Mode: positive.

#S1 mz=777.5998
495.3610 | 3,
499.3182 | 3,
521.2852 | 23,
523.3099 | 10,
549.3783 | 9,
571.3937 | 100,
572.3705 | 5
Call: Ion formula probably C48H82NaO6+. This ion alone may not settle the call. Eluted at 25.3 min.

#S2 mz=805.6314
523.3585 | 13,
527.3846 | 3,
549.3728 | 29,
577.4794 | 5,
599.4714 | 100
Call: Ion formula C50H86NaO6+; adduct and structure open. This ion alone may not settle the call. Eluted at 26.0 min.

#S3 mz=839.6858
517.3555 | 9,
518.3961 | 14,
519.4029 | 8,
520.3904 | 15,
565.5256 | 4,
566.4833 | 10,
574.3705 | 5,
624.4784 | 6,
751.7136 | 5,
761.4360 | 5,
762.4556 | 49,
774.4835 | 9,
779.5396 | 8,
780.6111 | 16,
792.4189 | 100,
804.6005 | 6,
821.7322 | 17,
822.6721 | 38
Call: Ion formula C52H91N2O6+; adduct and structure open. This ion alone may not settle the call. Some main peaks are unassigned, so the spectrum may be mixed. Eluted at 25.4 min.

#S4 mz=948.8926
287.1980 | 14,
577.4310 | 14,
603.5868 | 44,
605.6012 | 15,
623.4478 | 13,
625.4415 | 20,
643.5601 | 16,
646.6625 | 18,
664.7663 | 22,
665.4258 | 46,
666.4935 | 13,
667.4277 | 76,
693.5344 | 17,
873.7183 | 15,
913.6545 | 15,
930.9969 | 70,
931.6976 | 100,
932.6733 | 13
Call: Ion formula probably C60H118NO6+. Some main peaks are unassigned, so the spectrum may be mixed. Eluted at 28.7 min.

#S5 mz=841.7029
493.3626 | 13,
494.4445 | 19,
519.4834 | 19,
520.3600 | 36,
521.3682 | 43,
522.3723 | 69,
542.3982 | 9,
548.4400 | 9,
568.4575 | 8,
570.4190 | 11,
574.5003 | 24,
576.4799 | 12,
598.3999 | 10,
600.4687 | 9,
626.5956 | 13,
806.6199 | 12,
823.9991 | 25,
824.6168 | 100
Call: Ion formula probably C52H93N2O6+. This ion alone may not settle the call. Eluted at 26.0 min.

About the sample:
Source: Homo sapiens
Instrument: LTQ Velos ETD
Study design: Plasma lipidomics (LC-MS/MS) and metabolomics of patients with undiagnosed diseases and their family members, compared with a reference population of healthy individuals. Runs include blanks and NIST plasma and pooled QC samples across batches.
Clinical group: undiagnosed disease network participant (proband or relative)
Material: blood plasma
Method: LC-MS/MS lipidomics, positive mode
Title: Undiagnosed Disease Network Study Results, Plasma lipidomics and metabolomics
